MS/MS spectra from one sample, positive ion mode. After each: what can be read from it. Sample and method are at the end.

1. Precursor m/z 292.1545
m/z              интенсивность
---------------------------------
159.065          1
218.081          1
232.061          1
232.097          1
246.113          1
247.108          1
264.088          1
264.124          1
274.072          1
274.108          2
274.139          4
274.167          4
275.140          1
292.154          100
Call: Tentative composition C16H22NO4+. This scan alone may not settle the call. It comes off at 1.9 min.

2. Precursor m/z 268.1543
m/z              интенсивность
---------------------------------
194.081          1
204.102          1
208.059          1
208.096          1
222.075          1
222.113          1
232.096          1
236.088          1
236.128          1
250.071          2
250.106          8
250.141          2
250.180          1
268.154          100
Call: Ion formula C14H22NO4+; adduct and structure open. Another ion of the same compound would help confirm this. It comes off at 1.9 min.

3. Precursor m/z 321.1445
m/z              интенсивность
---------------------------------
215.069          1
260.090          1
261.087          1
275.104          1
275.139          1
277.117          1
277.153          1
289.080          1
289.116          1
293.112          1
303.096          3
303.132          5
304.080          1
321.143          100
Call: Ion formula C16H21N2O5+; adduct and structure open. It comes off at 2.0 min.

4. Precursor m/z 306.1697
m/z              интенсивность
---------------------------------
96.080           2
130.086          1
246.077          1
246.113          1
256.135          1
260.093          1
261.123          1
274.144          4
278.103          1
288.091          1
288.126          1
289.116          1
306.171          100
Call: Small ions: 130.086 C6H12NO2+, 96.080 C6H10N+. It comes off at 2.0 min.

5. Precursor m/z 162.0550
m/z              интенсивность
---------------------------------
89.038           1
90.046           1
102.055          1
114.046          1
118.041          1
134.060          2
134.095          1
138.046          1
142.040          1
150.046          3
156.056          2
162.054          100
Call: Tentative composition C9H8NO2+. It comes off at 2.0 min.

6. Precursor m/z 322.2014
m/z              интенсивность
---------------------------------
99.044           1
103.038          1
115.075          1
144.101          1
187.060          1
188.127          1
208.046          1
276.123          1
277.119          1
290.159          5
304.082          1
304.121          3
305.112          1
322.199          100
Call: Tentative composition C18H28NO4+. This scan alone may not settle the call. It comes off at 2.0 min.

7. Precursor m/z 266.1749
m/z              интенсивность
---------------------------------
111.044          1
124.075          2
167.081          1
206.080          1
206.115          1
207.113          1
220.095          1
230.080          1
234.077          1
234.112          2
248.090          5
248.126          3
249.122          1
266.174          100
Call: Tentative composition C15H24NO3+. This scan alone may not settle the call. It comes off at 2.1 min.

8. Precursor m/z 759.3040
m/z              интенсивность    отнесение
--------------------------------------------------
109.028          18               C6H5O2+
116.070          28               C5H10NO2+
126.054          14               C6H8NO2+
127.038          11               C6H7O3+
134.081          21               C5H12NO3+
138.055          100              C7H8NO2+
144.065          12               C6H10NO3+
159.065          5                C7H11O4+
168.065          51               C8H10NO3+
186.075          31               C8H12NO4+
212.091          53               C10H14NO4+
242.102          14               C11H16NO5+
246.096          39               C10H16NO6+
301.138          5                C13H21N2O6+
Call: C30H51N2O20+; most likely C30H50N2O20 as [M+H]+. No structure assigned. Estimated probability 0.77. It comes off at 2.1 min.

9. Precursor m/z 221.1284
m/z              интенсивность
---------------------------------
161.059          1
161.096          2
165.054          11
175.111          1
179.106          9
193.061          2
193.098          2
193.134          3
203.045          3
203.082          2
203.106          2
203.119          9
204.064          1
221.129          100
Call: C12H17N2O2+; most likely C12H16N2O2 as [M+H]+. No structure assigned. It comes off at 2.1 min.

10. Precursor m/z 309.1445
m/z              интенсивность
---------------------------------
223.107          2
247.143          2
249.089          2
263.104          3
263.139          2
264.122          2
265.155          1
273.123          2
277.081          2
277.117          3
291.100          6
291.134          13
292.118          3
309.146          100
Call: Neutral losses: NH3 to 292.118, CH4O to 277.117, 2 H2O to 273.123, CH2O2 to 263.139. It comes off at 2.1 min.

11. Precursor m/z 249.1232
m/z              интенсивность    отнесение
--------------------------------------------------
122.072          1
189.065          1                C10H9N2O2+ (C3H8O lost)
203.120          1
217.097          1                C12H13N2O2+ (CH4O lost)
221.129          1
231.043          1
231.079          1
231.113          6                C13H15N2O2+ (H2O lost)
231.148          2
249.123          100              precursor
Call: C13H17N2O3+; most likely C13H16N2O3 as [M+H]+. No structure assigned. Estimated probability 0.70. It comes off at 2.1 min.

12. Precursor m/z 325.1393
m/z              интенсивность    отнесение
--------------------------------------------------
184.108          4
212.103          2
265.118          2                C13H17N2O4+ (C2H4O2 lost)
275.101          3                C14H15N2O4+ (CH6O2 lost)
279.132          5                C14H19N2O4+ (CH2O2 lost)
289.119          3
293.112          6                C14H17N2O5+ (CH4O lost)
293.160          12
307.093          2
307.127          29               C15H19N2O5+ (H2O lost)
307.176          9
308.110          3
308.160          3
325.138          100              precursor
Call: C15H21N2O6+; most likely C15H20N2O6 as [M+H]+. No structure assigned. Estimated probability 0.81. It comes off at 2.2 min.

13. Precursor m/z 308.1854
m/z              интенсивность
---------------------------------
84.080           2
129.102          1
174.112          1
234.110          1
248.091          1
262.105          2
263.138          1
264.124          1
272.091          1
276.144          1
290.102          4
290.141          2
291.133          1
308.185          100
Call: Ion formula C17H26NO4+; adduct and structure open. This scan alone may not settle the call. It comes off at 2.2 min.

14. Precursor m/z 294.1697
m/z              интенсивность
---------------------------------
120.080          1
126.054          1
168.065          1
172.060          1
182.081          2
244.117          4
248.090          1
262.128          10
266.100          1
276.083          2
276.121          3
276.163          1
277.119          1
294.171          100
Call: Small ions: 168.065 C8H10NO3+, 126.054 C6H8NO2+, 120.080 C8H10N+. It comes off at 2.2 min.

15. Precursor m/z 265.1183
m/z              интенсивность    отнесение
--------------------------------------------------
205.098          1
219.114          1
220.096          1
221.128          2
229.096          5                C13H13N2O2+ (2 H2O lost)
233.092          3
237.124          1
247.036          1
247.107          40               C13H15N2O3+ (H2O lost)
247.142          7
248.091          1
265.118          100              precursor
Call: C13H17N2O4+; most likely C13H16N2O4 as [M+H]+. No structure assigned. Estimated probability 0.73. It comes off at 2.3 min.

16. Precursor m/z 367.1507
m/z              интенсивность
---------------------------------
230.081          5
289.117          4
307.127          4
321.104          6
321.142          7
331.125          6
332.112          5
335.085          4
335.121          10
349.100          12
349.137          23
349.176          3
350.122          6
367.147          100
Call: Neutral losses: NH3 to 350.122, H2O + NH3 to 332.112. It comes off at 2.3 min.

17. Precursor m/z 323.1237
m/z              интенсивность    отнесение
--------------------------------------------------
260.091          3                C14H14NO4+ (CH5NO2 lost)
263.102          6                C13H15N2O4+ (C2H4O2 lost)
274.071          3                C14H12NO5+ (CH7NO lost)
277.117          9                C14H17N2O4+ (CH2O2 lost)
278.100          3
279.132          3                C14H19N2O4+ (CO2 lost)
287.103          3
291.097          58               C14H15N2O5+ (CH4O lost)
291.132          8
305.112          23               C15H17N2O5+ (H2O lost)
305.148          22
306.096          5                C15H16NO6+ (NH3 lost)
306.132          3
323.123          100              precursor
Call: Tentative composition C15H19N2O6+. Estimated probability 0.53. It comes off at 2.5 min.

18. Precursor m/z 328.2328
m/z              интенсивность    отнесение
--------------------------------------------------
89.059           74               C4H9O2+
107.070          6                C4H11O3+
133.085          100              C6H13O3+
134.089          5
145.049          6                C6H9O4+
151.096          4
177.112          33               C8H17O4+
184.132          8
195.122          9                C8H19O5+
239.149          9                C10H23O6+ (C4H11NO lost)
254.138          4
283.174          85               C12H27O7+ (C2H7N lost)
284.178          9
310.127          3
Call: Tentatively CCOCCOCCOCCOCCOCCOCCO (C14H30O7, [M+NH4]+). Likely class: Organooxygen compounds. Estimated probability 0.61. It comes off at 2.6 min.
Possible structures for C14H30O7 [M+NH4]+ (probability): 0.61 CCOCCOCCOCCOCCOCCOCCO; 0.39 other

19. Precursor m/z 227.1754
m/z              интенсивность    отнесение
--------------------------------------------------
100.112          69               C6H14N+
209.164          44               C12H21N2O+ (H2O lost)
227.175          100              precursor
Call: Tentatively 1,8-diazacyclotetradecane-2,7-dione, O=C1CCCCC(=O)NCCCCCCN1 (C12H22N2O2, [M+H]+). Estimated probability 0.65. It comes off at 2.6 min.
Possible structures for C12H22N2O2 [M+H]+ (probability): 0.65 1,8-diazacyclotetradecane-2,7-dione, O=C1CCCCC(=O)NCCCCCCN1; 0.35 other

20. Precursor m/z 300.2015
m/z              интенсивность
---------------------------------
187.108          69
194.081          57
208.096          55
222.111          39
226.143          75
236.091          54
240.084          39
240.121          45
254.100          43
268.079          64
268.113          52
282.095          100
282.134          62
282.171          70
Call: Tentative composition C12H30NO7+. It comes off at 2.6 min.

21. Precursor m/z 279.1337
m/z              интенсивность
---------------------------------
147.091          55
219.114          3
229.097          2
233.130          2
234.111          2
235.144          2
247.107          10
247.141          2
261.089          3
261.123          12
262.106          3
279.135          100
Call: Candidate ion formulas, none certain: C14H19N2O4+ (60% of fragment height). Top candidate: [M+H]+ of C14H18N2O4. If C14H19N2O4+: fragment formulas: 262.106 C14H16NO4+, 261.123 C14H17N2O3+, 247.107 C13H15N2O3+, 234.111 C13H16NO3+, 147.091 C9H11N2+. Neutral losses: H2O to 261.123, CH4O to 247.107, C5H8O4 to 147.091. It comes off at 2.7 min.

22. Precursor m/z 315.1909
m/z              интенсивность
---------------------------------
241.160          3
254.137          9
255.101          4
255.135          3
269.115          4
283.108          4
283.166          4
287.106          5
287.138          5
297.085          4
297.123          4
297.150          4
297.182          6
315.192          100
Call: Tentative composition C15H27N2O5+. Another ion of the same compound would help confirm this. It comes off at 2.8 min.

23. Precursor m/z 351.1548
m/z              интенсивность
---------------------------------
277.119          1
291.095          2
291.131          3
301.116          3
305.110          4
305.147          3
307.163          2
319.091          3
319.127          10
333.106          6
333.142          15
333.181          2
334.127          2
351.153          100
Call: Tentative composition C17H23N2O6+. It comes off at 2.8 min.

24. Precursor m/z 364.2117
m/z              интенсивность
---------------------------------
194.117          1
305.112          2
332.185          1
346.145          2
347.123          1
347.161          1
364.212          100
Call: Ion formula C20H30NO5+; adduct and structure open. This scan alone may not settle the call. It comes off at 2.8 min.

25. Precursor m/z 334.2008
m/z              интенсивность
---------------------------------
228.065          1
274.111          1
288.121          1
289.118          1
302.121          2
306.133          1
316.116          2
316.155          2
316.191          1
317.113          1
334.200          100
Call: Tentative composition C19H28NO4+. It comes off at 2.8 min.

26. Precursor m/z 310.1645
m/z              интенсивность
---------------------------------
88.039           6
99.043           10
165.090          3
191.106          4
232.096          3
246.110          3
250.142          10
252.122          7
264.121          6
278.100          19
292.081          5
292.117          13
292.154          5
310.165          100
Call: Tentative composition C16H24NO5+. This scan alone may not settle the call. It comes off at 2.9 min.

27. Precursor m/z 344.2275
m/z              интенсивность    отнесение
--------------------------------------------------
89.059           78               C4H9O2+
133.086          100              C6H13O3+
177.112          32               C8H17O4+
231.134          16
266.102          11
280.119          9
282.121          10
284.112          10
294.098          9
308.113          9
326.120          15
326.164          17
326.195          11
327.200          25               C14H31O8+ (NH3 lost)
Call: Tentatively heptaethylene glycol, OCCOCCOCCOCCOCCOCCOCCO (C14H30O8, [M+NH4]+). Estimated probability 0.61. It comes off at 3.0 min.
Possible structures for C14H30O8 [M+NH4]+ (probability): 0.61 heptaethylene glycol, OCCOCCOCCOCCOCCOCCOCCO; 0.39 other

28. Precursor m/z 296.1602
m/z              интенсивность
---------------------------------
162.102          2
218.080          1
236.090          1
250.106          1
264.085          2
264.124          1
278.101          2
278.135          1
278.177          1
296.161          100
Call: Tentative composition C14H22N3O4+. Another ion of the same compound would help confirm this. It comes off at 3.0 min.

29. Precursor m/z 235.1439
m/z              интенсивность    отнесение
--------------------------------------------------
151.038          3
203.117          92               C12H15N2O+ (CH4O lost)
217.134          4
235.144          100              precursor
Call: Tentative composition C13H19N2O2+. Estimated probability 0.84. It comes off at 3.1 min.

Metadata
Source given for the study: environmental samples
Instrument: LTQ Orbitrap Elite
Study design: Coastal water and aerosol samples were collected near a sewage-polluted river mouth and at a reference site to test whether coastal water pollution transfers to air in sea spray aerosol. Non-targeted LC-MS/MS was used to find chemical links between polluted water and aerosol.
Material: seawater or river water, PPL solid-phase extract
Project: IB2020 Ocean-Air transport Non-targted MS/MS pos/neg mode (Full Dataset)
